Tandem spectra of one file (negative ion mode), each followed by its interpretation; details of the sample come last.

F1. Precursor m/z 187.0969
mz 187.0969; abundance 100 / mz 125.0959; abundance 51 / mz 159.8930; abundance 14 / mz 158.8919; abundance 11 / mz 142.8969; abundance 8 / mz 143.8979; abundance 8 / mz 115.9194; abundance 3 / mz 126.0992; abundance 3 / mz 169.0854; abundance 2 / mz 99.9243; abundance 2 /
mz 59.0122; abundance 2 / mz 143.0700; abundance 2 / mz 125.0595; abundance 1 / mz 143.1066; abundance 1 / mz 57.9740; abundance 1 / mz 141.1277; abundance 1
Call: Likely inorganic or metal-containing ion. A better scan would help confirm this. (p = 0.78). Observed at 1669 s. Collision energy 21.5.

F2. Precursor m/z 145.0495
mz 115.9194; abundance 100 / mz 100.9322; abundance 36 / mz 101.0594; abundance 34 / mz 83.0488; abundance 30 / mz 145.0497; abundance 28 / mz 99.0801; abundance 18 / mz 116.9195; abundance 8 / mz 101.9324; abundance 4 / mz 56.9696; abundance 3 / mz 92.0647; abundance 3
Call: Likely inorganic or metal-containing ion. A better scan would help confirm this. (p = 0.78) The spectrum may be mixed. Observed at 1669 s. Collision energy 21.5.

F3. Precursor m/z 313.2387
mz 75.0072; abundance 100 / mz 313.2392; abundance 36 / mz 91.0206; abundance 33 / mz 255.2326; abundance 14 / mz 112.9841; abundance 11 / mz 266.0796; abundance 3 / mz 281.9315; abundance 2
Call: Ion C18H33O4-, likely [M-H]- of C18H34O4; structure open. Much of the strong signal is not assigned to this ion. Observed at 1669 s. Collision energy 21.5.

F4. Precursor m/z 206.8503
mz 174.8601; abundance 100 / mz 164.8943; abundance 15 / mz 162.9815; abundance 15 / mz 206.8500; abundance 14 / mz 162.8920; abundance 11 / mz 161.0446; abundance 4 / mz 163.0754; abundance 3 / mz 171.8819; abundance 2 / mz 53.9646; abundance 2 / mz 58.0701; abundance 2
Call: Likely inorganic or metal-containing ion. (p = 0.80) The spectrum may be mixed. Observed at 1669 s. Collision energy 21.5.

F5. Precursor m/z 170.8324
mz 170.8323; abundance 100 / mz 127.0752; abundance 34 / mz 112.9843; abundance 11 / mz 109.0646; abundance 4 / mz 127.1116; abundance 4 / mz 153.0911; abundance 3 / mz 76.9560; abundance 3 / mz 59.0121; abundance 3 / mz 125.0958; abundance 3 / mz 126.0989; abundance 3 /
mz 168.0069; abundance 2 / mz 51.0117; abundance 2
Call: Likely inorganic or metal-containing ion. A better scan would help confirm this. (p = 0.78) The spectrum may be mixed. Observed at 1669 s. Collision energy 21.5.

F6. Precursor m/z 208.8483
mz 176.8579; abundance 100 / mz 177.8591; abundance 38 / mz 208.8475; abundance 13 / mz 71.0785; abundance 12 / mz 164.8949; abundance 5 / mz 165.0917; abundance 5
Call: Likely inorganic or metal-containing ion. (p = 0.80). Observed at 1669 s. Collision energy 21.5.

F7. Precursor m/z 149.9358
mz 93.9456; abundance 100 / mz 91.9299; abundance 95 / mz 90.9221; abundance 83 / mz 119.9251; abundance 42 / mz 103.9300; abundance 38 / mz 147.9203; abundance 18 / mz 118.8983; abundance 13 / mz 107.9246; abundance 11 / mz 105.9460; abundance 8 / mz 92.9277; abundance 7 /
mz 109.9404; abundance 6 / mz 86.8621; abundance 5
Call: Likely inorganic or metal-containing ion. (p = 0.80). Observed at 1670 s. Collision energy 21.5.

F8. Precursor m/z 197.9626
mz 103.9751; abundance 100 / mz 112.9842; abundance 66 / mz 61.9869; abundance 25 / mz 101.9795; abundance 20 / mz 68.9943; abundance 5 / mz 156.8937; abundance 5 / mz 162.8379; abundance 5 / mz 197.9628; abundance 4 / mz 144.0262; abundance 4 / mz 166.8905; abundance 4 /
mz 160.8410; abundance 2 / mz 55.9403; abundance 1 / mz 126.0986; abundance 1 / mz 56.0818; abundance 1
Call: Likely inorganic or metal-containing ion. (p = 0.80). Observed at 1670 s. Collision energy 21.5.

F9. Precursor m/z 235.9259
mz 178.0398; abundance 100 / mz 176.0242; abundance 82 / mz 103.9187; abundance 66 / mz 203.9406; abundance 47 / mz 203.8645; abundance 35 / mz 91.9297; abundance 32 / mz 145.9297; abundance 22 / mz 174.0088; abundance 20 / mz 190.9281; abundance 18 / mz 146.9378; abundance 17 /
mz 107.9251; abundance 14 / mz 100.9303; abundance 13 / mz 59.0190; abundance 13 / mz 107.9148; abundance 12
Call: Likely inorganic or metal-containing ion. (p = 0.80). Observed at 1670 s. Collision energy 21.5.

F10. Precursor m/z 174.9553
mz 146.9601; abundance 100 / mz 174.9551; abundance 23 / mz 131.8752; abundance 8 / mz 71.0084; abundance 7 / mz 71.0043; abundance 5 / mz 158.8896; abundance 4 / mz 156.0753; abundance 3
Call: Likely inorganic or metal-containing ion. (p = 0.80). Observed at 1670 s. Collision energy 21.5.

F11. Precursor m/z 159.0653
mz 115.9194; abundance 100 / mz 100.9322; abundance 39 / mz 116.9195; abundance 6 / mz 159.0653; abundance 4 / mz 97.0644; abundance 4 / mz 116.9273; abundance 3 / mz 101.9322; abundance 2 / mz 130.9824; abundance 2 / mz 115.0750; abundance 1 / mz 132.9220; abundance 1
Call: Likely inorganic or metal-containing ion. (p = 0.80) The spectrum may be mixed. Observed at 1670 s. Collision energy 21.5.

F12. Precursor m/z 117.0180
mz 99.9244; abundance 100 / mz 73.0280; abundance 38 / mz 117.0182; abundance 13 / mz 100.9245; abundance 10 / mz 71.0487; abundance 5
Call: Likely inorganic or metal-containing ion. (p = 0.80) The spectrum may be mixed. Observed at 1671 s. Collision energy 21.5.

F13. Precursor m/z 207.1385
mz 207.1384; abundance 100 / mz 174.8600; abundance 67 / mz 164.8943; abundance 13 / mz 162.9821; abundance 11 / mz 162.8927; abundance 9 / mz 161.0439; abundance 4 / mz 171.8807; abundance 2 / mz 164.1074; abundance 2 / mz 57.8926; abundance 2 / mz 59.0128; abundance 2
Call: The ion is C13H19O2-. May be an in-source fragment. The spectrum may be mixed. Observed at 1671 s. Collision energy 21.5.

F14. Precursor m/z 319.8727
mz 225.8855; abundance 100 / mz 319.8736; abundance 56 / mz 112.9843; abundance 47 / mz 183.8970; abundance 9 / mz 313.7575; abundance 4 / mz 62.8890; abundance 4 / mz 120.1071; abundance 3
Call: Likely inorganic or metal-containing ion. A better scan would help confirm this. (p = 0.78). Observed at 1671 s. Collision energy 21.5.

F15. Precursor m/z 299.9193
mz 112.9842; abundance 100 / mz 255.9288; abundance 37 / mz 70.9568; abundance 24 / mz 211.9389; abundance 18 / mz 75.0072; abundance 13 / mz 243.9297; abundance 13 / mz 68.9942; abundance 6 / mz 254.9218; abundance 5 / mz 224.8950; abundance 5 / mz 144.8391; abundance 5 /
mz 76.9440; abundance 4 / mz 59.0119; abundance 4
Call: Likely inorganic or metal-containing ion. (p = 0.80). Observed at 1671 s. Collision energy 21.5.

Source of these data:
Organism: Solanum lycopersicum
Acquired on: Thermo Q Exactive Plus Orbitrap
Method: C30 reversed phase, negative mode
Material: roots
Strain: Moneymaker
Extract: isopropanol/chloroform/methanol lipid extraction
Treatment: hypoxia (48 h waterlogging)
Dataset: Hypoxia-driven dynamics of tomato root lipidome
